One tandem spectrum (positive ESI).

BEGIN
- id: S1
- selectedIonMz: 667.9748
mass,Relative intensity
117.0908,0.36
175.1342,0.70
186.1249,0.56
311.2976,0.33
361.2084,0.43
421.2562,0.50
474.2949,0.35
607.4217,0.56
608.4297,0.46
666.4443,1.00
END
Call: No annotation. It comes off at 543 s.

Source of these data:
Organism: Pseudomonas aeruginosa
Instrument: maXis
Study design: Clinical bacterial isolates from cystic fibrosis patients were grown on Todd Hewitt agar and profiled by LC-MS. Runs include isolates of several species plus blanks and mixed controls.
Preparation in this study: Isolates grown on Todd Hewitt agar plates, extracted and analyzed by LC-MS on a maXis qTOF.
Run details: medium: Todd Hewitt agar; material: clinical isolate from cystic fibrosis patient
Title: CF Strains Todd Hewitt Agar
Keywords: Cystic fibrosis, bacterial isolates
MassIVE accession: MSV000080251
